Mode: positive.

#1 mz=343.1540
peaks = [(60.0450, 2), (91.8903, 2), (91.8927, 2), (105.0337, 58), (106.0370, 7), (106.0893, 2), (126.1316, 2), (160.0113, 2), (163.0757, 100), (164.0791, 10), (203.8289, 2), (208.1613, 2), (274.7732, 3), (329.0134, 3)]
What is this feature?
Ranked ion formulas (unconfirmed): C20H23O5+, score 0.42. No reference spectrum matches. Observed at 461 s.

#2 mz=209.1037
peaks = [(59.0609, 8, "C2H7N2+"), (97.0762, 11, "C5H9N2+"), (110.0715, 14, "C5H8N3+"), (111.0555, 9, "C5H7N2O+"), (117.9597, 13), (122.0715, 18, "C6H8N3+"), (123.0794, 9), (124.0871, 12, "C6H10N3+"), (150.0665, 24, "C7H8N3O+"), (150.1030, 11, "C8H12N3+"), (163.0981, 26, "C8H11N4+"), (164.0823, 12, "C8H10N3O+"), (165.1139, 9, "C8H13N4+"), (168.0770, 100, "C7H10N3O2+")]
Identity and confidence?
Best ion formula, uncertain: C9H13N4O2+. This scan alone may not settle the call. Observed at 459 s.

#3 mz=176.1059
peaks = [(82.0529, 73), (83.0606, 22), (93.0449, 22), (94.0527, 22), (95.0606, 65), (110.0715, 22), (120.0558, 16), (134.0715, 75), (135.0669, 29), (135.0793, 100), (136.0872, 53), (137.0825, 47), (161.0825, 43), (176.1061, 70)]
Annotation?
Small ions: 161.0825 C8H9N4+, 137.0825 C6H9N4+, 136.0872 C7H10N3+, 135.0669 C6H7N4+, 134.0715 C7H8N3+, 120.0558 C6H6N3+, 110.0715 C5H8N3+. Formula: undetermined. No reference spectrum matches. Observed at 462 s.

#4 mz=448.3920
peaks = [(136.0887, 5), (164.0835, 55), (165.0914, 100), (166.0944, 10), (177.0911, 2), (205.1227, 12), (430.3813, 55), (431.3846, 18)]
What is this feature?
Mass differences fit H2O to 430.3813. Small ions: 165.0914 C10H13O2+. Ranked ion formulas (unconfirmed): C25H55NO3P+, score 0.18. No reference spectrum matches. Observed at 464 s.

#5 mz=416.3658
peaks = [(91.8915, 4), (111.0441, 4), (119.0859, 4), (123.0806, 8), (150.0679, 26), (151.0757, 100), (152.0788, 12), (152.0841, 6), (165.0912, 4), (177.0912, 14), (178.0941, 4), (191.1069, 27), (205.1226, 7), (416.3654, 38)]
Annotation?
Small ions: 151.0757 C9H11O2+, 123.0806 C8H11O+. Ranked ion formulas (unconfirmed): C24H51NO2P+, score 0.11. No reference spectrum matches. Observed at 453 s.

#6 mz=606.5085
peaks = [(67.0547, 13, "C5H7+"), (69.0703, 8, "C5H9+"), (81.0701, 20, "C6H9+"), (83.0858, 11, "C6H11+"), (93.0702, 9, "C7H9+"), (95.0858, 27, "C7H11+"), (107.0857, 11, "C8H11+"), (109.1014, 13, "C8H13+"), (119.0857, 8, "C9H11+"), (123.1169, 11, "C9H15+"), (133.1013, 9, "C10H13+"), (149.1326, 9, "C11H17+"), (262.2534, 100, "C18H32N+"), (280.2634, 14, "C18H34NO+")]
What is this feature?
Ion C37H68NO5+, likely [M+H]+ of C37H67NO5; structure open. Observed at 452 s.

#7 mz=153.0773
peaks = [(70.0404, 16), (70.0656, 15, "C4H8N+"), (71.0608, 13, "C3H7N2+"), (72.0448, 12, "C3H6NO+"), (85.0399, 13, "C3H5N2O+"), (88.0044, 15), (95.0605, 21, "C5H7N2+"), (110.0714, 18, "C5H8N3+"), (111.0667, 23, "C4H7N4+"), (111.0793, 11), (111.0919, 32), (112.0507, 42, "C4H6N3O+"), (112.0871, 100), (136.0872, 34)]
What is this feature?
Best ion formula, uncertain: C6H9N4O+. Observed at 463 s.

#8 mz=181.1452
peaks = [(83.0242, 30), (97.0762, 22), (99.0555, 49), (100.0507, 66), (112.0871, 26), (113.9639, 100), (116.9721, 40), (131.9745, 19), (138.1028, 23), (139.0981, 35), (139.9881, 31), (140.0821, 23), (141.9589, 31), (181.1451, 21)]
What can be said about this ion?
Best ion formula, uncertain: C9H17N4+. This spectrum alone may not be enough to confirm it. Much of the strong signal is not assigned to this ion. Observed at 460 s.

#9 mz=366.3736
peaks = [(71.0858, 3), (81.0702, 3), (83.0859, 3), (85.0762, 2), (88.0760, 5, "C4H10NO+"), (89.0600, 3), (102.0916, 5, "C5H12NO+"), (120.8985, 2), (132.1155, 2), (284.2953, 100, "C18H38NO+"), (285.2988, 20), (334.2320, 2), (352.7296, 2), (366.3737, 100, "C24H48NO+ (precursor)")]
Identity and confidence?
Ion C24H48NO+, likely [M+H]+ of C24H47NO; structure open. This scan alone may not settle the call. Observed at 455 s.
Structure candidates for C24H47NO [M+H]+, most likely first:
  33% N-cyclohexyloctadecanamide, CCCCCCCCCCCCCCCCCC(=O)NC1CCCCC1
  67% other

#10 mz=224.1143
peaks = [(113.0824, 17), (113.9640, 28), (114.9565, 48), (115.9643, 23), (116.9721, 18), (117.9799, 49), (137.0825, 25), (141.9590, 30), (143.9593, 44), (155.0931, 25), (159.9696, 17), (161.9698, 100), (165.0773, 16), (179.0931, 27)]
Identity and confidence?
Mass differences fit CH3NO to 179.0931. Small ions: 155.0931 C6H11N4O+, 137.0825 C6H9N4+, 113.0824 C4H9N4+. Formula: undetermined. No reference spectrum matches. Observed at 453 s.

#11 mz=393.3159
peaks = [(57.0704, 11, "C4H9+"), (69.0703, 51, "C5H9+"), (81.0702, 5, "C6H9+"), (83.0858, 12, "C6H11+"), (89.0599, 7), (95.0857, 4, "C7H11+"), (109.1014, 9, "C8H13+"), (195.1235, 6), (211.1481, 5, "C16H19+"), (253.1589, 8, "C18H21O+"), (267.1749, 11, "C19H23O+"), (268.1826, 83, "C19H24O+•"), (269.1864, 21), (393.3159, 100, "C28H41O+ (precursor)")]
Best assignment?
[M+H]+ of C28H40O; best candidate, uncertain: Ergosta-4,6,8(14),22-tetraen-3-one, CC(C)C(C)C=CC(C)C1CCC2=C3C=CC4=CC(=O)CCC4(C)C3CCC21C. Observed at 463 s.
Structure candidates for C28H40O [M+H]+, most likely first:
  67% Ergosta-4,6,8(14),22-tetraen-3-one, CC(C)C(C)C=CC(C)C1CCC2=C3C=CC4=CC(=O)CCC4(C)C3CCC21C
  33% other

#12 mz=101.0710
peaks = [(56.0501, 4, "C3H6N+"), (58.0531, 12), (58.0657, 12, "C3H8N+"), (59.0610, 100, "C2H7N2+"), (60.0450, 7, "C2H6NO+"), (60.0643, 2), (72.0686, 11), (72.0812, 3), (74.0968, 3), (83.0687, 3), (84.0810, 7), (101.0711, 7, "C4H9N2O+ (precursor)")]
Annotation?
Ion C4H9N2O+, likely [M+H]+ of C4H8N2O; structure open. Observed at 461 s.

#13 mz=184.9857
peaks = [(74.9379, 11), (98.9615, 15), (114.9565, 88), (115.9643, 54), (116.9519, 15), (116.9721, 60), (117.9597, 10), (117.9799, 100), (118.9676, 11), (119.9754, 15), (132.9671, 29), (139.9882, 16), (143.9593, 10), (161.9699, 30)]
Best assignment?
Likely inorganic or metal-containing ion. Observed at 457 s.

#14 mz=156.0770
peaks = [(69.0452, 23, "C3H5N2+"), (87.0555, 6, "C3H7N2O+"), (97.0762, 7, "C5H9N2+"), (98.0477, 31), (109.0763, 3), (110.0715, 100, "C5H8N3+ histidine immonium"), (111.0748, 5), (111.0919, 5), (112.0870, 4), (114.0664, 3), (114.1028, 7), (138.0664, 7, "C6H8N3O+"), (138.1029, 4), (139.0743, 24, "C6H9N3O+•")]
Best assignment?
[M+H]+ of C6H9N3O2, probably histidine, NC(Cc1c[nH]cn1)C(=O)O. Observed at 459 s.
Structure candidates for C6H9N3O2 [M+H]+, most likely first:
  77% histidine, NC(Cc1c[nH]cn1)C(=O)O
  23% other

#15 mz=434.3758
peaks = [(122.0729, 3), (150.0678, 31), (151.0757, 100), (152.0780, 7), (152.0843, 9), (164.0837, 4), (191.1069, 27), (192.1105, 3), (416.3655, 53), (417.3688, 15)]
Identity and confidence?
Mass differences fit H2O to 416.3655. Small ions: 151.0757 C9H11O2+. Ranked ion formulas (unconfirmed): C26H48N3O2+, score 0.09. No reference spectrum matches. Observed at 452 s.

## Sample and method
Sample origin: Mus musculus
MS platform: Q Exactive
This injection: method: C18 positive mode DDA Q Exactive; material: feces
Project: Maternal Infant Mouse Antibiotics
Keywords: antibiotics, milk
Repository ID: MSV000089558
